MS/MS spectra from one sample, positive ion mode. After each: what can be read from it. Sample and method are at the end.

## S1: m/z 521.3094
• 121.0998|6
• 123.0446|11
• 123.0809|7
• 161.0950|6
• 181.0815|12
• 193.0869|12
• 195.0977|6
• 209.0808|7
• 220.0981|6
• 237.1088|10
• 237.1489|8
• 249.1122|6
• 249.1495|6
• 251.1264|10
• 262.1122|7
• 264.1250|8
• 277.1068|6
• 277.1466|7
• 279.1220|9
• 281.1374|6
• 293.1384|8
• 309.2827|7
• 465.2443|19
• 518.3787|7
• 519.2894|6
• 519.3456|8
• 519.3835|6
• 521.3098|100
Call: Ion C27H46NaO8+, likely [M+Na]+ of C27H46O8; structure open. A better scan would help confirm this. Estimated probability 0.78. Eluted at 6.3 min.
Peak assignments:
  521.3098 precursor
  465.2443 C23H38NaO8+ (loss of C4H8)
  249.1495 C15H21O3+
  237.1489 C14H21O3+
  193.0869 C11H13O3+
  161.0950 C9H14NaO+
  123.0809 C8H11O+

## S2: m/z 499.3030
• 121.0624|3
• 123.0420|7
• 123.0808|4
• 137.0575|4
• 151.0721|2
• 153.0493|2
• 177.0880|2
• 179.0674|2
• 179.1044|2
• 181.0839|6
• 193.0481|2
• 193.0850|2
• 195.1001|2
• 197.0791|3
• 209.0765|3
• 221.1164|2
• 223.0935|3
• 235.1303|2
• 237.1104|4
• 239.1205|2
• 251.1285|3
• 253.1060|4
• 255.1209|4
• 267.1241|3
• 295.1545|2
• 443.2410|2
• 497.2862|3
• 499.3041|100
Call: Ion C28H44NaO6+, likely [M+Na]+ of C28H44O6; structure open. This ion alone may not settle the call. Estimated probability 0.81. Eluted at 6.4 min.
Peak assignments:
  499.3041 precursor
  443.2410 C24H36NaO6+ (loss of C4H8)
  267.1241 C14H19O5+
  255.1209 C11H20NaO5+
  251.1285 C14H19O4+
  235.1303 C12H20NaO3+
  223.0935 C10H16NaO4+
  197.0791 C8H14NaO4+
  195.1001 C9H16NaO3+
  193.0481 C8H10NaO4+
  181.0839 C8H14NaO3+
  179.1044 C9H16NaO2+
  179.0674 C8H12NaO3+
  177.0880 C9H14NaO2+
  151.0721 C7H12NaO2+
  123.0808 C8H11O+
  121.0624 C6H10NaO+

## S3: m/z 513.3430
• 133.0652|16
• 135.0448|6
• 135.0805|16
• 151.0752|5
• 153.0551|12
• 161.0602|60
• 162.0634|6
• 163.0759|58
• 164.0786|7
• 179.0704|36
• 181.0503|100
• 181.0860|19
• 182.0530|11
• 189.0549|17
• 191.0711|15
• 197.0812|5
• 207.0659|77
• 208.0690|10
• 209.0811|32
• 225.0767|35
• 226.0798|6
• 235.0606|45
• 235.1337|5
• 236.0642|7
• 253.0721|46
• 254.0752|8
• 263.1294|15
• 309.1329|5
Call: Ion C28H49O8+, likely [M+H]+ of C28H48O8; structure open. Estimated probability 0.86. Eluted at 6.4 min.
Peak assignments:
  263.1294 C15H19O4+
  253.0721 C12H13O6+
  235.1337 C14H19O3+
  235.0606 C12H11O5+
  225.0767 C11H13O5+
  207.0659 C11H11O4+
  197.0812 C10H13O4+
  191.0711 C11H11O3+
  189.0549 C11H9O3+
  181.0860 C10H13O3+
  181.0503 C9H9O4+
  179.0704 C10H11O3+
  163.0759 C10H11O2+
  161.0602 C10H9O2+
  153.0551 C8H9O3+
  151.0752 C9H11O2+
  135.0805 C9H11O+
  135.0448 C8H7O2+
  133.0652 C9H9O+

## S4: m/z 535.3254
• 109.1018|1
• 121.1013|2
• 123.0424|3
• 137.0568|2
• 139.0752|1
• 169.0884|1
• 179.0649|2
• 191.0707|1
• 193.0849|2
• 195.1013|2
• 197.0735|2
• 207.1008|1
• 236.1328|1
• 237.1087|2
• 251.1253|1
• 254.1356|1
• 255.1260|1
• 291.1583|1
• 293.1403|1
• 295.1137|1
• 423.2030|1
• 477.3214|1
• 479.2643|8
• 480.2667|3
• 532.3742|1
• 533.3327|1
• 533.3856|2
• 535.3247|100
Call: Ion formula probably C28H48NaO8+. A better scan would help confirm this. Estimated probability 0.78. Eluted at 6.4 min.
Peak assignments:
  535.3247 precursor
  479.2643 C24H40NaO8+ (loss of C4H8)
  423.2030 C20H32NaO8+
  295.1137 C13H20NaO6+
  293.1403 C16H21O5+
  251.1253 C12H20NaO4+
  191.0707 C11H11O3+
  139.0752 C8H11O2+
  121.1013 C9H13+
  109.1018 C8H13+

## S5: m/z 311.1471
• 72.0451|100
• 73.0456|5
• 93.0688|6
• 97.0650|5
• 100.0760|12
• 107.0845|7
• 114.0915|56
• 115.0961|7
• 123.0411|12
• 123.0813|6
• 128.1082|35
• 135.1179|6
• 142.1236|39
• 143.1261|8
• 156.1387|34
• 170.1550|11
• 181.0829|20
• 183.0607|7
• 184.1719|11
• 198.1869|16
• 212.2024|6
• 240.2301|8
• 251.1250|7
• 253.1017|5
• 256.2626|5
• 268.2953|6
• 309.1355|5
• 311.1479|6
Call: Ion formula probably C14H24NaO6+. The call may need more than this one scan. Eluted at 6.5 min.

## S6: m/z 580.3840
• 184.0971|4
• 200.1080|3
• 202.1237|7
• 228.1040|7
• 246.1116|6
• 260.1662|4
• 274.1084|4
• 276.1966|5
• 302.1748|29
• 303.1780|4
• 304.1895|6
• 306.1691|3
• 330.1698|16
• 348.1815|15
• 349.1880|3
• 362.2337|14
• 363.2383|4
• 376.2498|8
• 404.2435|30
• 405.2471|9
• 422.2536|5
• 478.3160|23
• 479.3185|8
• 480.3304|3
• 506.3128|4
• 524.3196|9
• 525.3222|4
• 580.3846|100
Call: Precursor loses C4H8 to 524.3196. Candidate ion formulas, none certain: C32H54NO8+ (score 0.47, explains 97%). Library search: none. Eluted at 6.5 min.

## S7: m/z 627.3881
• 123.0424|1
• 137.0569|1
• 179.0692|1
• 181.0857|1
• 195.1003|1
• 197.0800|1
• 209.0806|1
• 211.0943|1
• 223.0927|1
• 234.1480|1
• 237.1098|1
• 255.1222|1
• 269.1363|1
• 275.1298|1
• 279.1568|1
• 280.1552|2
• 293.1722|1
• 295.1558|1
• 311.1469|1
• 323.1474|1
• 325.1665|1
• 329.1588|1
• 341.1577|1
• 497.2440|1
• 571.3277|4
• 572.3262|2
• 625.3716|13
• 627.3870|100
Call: Ion formula probably C35H56NaO8+. A better scan would help confirm this. Eluted at 6.6 min.

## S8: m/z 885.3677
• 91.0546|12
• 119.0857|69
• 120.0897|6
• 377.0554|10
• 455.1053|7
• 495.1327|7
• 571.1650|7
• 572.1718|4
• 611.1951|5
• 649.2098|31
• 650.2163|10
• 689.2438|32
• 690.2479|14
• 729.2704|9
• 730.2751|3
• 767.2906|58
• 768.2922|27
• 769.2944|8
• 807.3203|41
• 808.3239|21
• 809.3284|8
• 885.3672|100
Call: Tentatively CC(C)(c1ccccc1)c1ccc(OP2(=O)OCC3(CO2)COP(=O)(Oc2ccc(C(C)(C)c4ccccc4)cc2C(C)(C)c2ccccc2)OC3)c(C(C)(C)c2ccccc2)c1 (C53H58O8P2, [M+H]+). Estimated probability 0.55. Eluted at 6.7 min.
Peak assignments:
  885.3672 precursor
  807.3203 C47H53O8P2+ (loss of C6H6)
  729.2704 C41H47O8P2+
  119.0857 C9H11+
  91.0546 C7H7+
Chance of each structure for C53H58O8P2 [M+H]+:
  CC(C)(c1ccccc1)c1ccc(OP2(=O)OCC3(CO2)COP(=O)(Oc2ccc(C(C)(C)c4ccccc4)cc2C(C)(C)c2ccccc2)OC3)c(C(C)(C)c2ccccc2)c1 (55%)
  not listed (45%)

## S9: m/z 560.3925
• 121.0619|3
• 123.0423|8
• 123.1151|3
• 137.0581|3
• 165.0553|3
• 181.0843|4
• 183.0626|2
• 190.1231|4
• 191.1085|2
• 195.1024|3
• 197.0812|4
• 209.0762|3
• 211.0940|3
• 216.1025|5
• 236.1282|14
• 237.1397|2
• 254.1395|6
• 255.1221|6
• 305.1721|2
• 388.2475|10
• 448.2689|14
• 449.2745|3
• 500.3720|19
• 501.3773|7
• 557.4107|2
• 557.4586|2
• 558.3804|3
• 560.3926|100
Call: Ion formula probably C31H55NNaO6+. A better scan would help confirm this. Estimated probability 0.72. Eluted at 6.7 min.
Peak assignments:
  560.3926 precursor
  500.3720 C29H51NNaO4+ (loss of C2H4O2)
  448.2689 C23H39NNaO6+
  388.2475 C21H35NNaO4+
  305.1721 C16H26NaO4+
  254.1395 C13H20NO4+
  216.1025 C13H14NO2+
  211.0940 C9H16NaO4+
  197.0812 C10H13O4+
  195.1024 C11H15O3+
  191.1085 C12H15O2+
  190.1231 C12H16NO+
  183.0626 C7H12NaO4+
  181.0843 C8H14NaO3+
  165.0553 C9H9O3+
  121.0619 C6H10NaO+

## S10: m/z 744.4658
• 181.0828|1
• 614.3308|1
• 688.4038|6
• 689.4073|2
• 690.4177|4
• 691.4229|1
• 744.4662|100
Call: Precursor loses C4H8 to 688.4038. Candidate ion formulas, none certain: C40H67NNaO10+ (score 0.21, explains 100%). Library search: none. Eluted at 6.7 min.

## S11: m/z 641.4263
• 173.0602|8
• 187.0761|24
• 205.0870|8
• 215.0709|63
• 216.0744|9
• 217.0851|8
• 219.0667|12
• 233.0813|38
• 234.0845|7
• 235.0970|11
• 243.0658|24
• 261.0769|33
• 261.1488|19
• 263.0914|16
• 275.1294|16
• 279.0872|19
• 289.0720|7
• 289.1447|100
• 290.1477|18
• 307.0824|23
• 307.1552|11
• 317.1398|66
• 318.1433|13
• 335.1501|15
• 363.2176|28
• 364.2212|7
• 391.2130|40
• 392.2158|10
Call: Ion formula probably C35H61O10+. This ion alone may not settle the call. Estimated probability 0.59. Eluted at 6.8 min.
Peak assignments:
  363.2176 C21H31O5+
  335.1501 C18H23O6+
  317.1398 C18H21O5+
  307.1552 C17H23O5+
  307.0824 C15H15O7+
  289.1447 C17H21O4+
  289.0720 C15H13O6+
  279.0872 C14H15O6+
  275.1294 C16H19O4+
  263.0914 C14H15O5+
  261.1488 C16H21O3+
  261.0769 C14H13O5+
  243.0658 C14H11O4+
  235.0970 C13H15O4+
  233.0813 C13H13O4+
  219.0667 C12H11O4+
  217.0851 C13H13O3+
  215.0709 C13H11O3+
  205.0870 C12H13O3+
  187.0761 C12H11O2+
  173.0602 C11H9O2+

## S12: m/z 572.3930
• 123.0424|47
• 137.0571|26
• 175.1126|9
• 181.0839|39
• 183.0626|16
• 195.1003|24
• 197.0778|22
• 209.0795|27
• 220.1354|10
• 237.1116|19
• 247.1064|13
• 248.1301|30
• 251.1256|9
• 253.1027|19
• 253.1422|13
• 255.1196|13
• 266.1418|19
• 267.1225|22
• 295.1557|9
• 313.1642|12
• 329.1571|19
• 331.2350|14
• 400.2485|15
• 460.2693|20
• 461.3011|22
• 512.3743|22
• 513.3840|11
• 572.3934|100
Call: Precursor loses C2H4O2 to 512.3743. Formula: undetermined. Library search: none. Eluted at 6.8 min.

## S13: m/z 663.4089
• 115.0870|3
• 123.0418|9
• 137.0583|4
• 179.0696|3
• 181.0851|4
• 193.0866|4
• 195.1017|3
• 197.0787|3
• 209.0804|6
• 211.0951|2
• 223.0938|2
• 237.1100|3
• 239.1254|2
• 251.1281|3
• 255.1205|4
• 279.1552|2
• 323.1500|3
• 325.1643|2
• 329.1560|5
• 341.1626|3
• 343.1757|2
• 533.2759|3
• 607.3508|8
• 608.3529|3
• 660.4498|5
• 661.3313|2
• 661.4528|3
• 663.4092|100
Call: Ion C35H60NaO10+, likely [M+Na]+ of C35H60O10; structure open. A better scan would help confirm this. Estimated probability 0.72. Eluted at 6.8 min.
Peak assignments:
  663.4092 precursor
  607.3508 C31H52NaO10+ (loss of C4H8)
  533.2759 C27H42NaO9+
  341.1626 C17H25O7+
  323.1500 C17H23O6+
  279.1552 C14H24NaO4+
  255.1205 C11H20NaO5+
  239.1254 C11H20NaO4+
  223.0938 C10H16NaO4+
  211.0951 C9H16NaO4+
  197.0787 C8H14NaO4+
  195.1017 C11H15O3+
  193.0866 C11H13O3+

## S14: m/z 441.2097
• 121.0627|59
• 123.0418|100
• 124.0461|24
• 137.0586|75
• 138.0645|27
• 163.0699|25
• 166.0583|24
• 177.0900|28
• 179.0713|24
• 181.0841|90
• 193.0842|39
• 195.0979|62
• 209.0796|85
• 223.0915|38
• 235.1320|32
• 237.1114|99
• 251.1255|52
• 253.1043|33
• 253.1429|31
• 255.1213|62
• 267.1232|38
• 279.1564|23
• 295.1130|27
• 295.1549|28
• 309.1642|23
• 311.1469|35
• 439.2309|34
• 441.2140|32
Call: Ion C20H34NaO9+, likely [M+Na]+ of C20H34O9; structure open. A better scan would help confirm this. Estimated probability 0.81. Eluted at 6.9 min.
Peak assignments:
  441.2140 precursor
  311.1469 C14H24NaO6+
  295.1549 C16H23O5+
  279.1564 C14H24NaO4+
  253.1043 C11H18NaO5+
  251.1255 C12H20NaO4+
  193.0842 C9H14NaO3+
  181.0841 C8H14NaO3+
  179.0713 C10H11O3+
  121.0627 C6H10NaO+

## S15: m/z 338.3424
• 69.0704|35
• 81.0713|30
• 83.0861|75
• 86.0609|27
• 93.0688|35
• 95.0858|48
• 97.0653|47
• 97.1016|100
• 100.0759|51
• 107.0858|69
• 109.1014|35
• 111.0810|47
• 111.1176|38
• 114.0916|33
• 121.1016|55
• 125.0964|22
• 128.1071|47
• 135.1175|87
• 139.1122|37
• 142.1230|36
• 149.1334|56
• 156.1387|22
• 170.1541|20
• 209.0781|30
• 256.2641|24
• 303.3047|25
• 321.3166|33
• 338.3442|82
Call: Ion C22H44NO+, likely [M+H]+ of C22H43NO; structure open. Class: Fatty Acyls. Estimated probability 0.95. Eluted at 6.9 min.
Peak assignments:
  338.3442 precursor
  321.3166 C22H41O+ (loss of NH3)
  303.3047 C22H39+ (loss of H2O + NH3)
  256.2641 C16H34NO+ (loss of C6H10)
  170.1541 C10H20NO+
  156.1387 C9H18NO+
  149.1334 C11H17+
  142.1230 C8H16NO+
  139.1122 C9H15O+
  135.1175 C10H15+
  128.1071 C7H14NO+
  125.0964 C8H13O+
  121.1016 C9H13+
  114.0916 C6H12NO+
  111.1176 C8H15+
  111.0810 C7H11O+
  109.1014 C8H13+
  107.0858 C8H11+
  100.0759 C5H10NO+
  97.1016 C7H13+
  97.0653 C6H9O+
  95.0858 C7H11+
  93.0688 C7H9+
  86.0609 C4H8NO+
  83.0861 C6H11+
  81.0713 C6H9+
  69.0704 C5H9+

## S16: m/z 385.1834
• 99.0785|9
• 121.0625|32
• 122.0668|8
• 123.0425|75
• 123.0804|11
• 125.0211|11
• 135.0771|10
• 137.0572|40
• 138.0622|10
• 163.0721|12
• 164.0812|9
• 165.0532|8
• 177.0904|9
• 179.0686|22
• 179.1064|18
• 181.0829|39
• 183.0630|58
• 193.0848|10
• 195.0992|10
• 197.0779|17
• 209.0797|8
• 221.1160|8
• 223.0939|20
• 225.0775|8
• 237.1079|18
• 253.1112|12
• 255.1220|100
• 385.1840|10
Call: Ion formula probably C17H30NaO8+. Estimated probability 0.60. Eluted at 6.9 min.
Peak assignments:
  385.1840 precursor
  223.0939 C10H16NaO4+
  221.1160 C11H18NaO3+
  197.0779 C8H14NaO4+
  195.0992 C9H16NaO3+
  183.0630 C7H12NaO4+
  181.0829 C8H14NaO3+
  179.1064 C11H15O2+
  179.0686 C8H12NaO3+
  165.0532 C7H10NaO3+
  163.0721 C8H12NaO2+
  135.0771 C7H12NaO+
  125.0211 C4H6NaO3+
  123.0804 C8H11O+
  121.0625 C6H10NaO+

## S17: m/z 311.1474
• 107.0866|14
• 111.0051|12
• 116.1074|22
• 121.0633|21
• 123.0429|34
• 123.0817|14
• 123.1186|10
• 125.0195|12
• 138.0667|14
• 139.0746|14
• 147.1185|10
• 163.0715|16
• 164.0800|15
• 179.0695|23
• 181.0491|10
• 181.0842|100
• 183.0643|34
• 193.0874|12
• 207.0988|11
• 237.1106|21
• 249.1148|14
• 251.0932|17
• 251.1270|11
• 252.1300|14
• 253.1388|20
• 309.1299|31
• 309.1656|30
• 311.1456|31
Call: Ion C14H24NaO6+, likely [M+Na]+ of C14H24O6; structure open. A better scan would help confirm this. Estimated probability 0.80. Eluted at 6.9 min.
Peak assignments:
  311.1456 precursor
  251.1270 C12H20NaO4+ (loss of C2H4O2)
  207.0988 C10H16NaO3+
  193.0874 C11H13O3+
  181.0842 C8H14NaO3+
  179.0695 C8H12NaO3+
  147.1185 C11H15+
  123.0817 C8H11O+
  121.0633 C6H10NaO+
  111.0051 C3H4NaO3+
  107.0866 C8H11+

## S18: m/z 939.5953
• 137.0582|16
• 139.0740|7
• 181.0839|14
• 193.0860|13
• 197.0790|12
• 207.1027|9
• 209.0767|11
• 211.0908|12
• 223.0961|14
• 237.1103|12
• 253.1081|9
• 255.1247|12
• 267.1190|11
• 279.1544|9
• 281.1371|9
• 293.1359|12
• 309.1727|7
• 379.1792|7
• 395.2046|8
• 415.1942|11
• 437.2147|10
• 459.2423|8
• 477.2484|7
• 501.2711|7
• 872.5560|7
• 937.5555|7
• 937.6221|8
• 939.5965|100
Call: Tentatively CC(C)(C)c1cc(CCC(=O)OCC(CO)(COC(=O)CCc2cc(C(C)(C)C)c(O)c(C(C)(C)C)c2)COC(=O)CCc2cc(C(C)(C)C)c(O)c(C(C)(C)C)c2)cc(C(C)(C)C)c1O (C56H84O10, [M+Na]+). This ion alone may not settle the call. Estimated probability 0.54. Eluted at 7.0 min.
Peak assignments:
  939.5965 precursor
  459.2423 C26H35O7+
  379.1792 C20H27O7+
  309.1727 C17H25O5+
  293.1359 C14H22NaO5+
  255.1247 C13H19O5+
  253.1081 C13H17O5+
  207.1027 C12H15O3+
  197.0790 C8H14NaO4+
  193.0860 C11H13O3+
  181.0839 C8H14NaO3+
  139.0740 C6H12NaO2+

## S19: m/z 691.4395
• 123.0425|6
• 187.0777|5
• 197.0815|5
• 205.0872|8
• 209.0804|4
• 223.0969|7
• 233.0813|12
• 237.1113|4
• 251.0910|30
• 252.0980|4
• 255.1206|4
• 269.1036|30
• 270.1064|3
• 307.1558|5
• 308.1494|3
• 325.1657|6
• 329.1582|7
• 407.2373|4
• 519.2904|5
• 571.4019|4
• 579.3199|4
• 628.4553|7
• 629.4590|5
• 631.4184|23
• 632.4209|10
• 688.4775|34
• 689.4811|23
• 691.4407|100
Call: Ion C37H64NaO10+, likely [M+Na]+ of C37H64O10; structure open. Estimated probability 0.76. Eluted at 7.1 min.
Peak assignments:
  691.4407 precursor
  631.4184 C35H60NaO8+ (loss of C2H4O2)
  579.3199 C29H48NaO10+
  519.2904 C27H44NaO8+
  307.1558 C17H23O5+
  269.1036 C13H17O6+
  255.1206 C11H20NaO5+
  233.0813 C13H13O4+
  223.0969 C12H15O4+
  205.0872 C12H13O3+
  197.0815 C10H13O4+

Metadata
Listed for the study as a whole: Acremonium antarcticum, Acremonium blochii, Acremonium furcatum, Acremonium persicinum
Mass spectrometer: impact HD
Preparation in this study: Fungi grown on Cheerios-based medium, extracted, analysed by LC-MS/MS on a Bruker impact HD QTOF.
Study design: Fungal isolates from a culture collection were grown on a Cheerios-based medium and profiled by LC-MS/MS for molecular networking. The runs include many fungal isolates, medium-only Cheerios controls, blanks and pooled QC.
Method: LC-MS/MS, Bruker impact HD
Medium: Cheerios-based medium
Project: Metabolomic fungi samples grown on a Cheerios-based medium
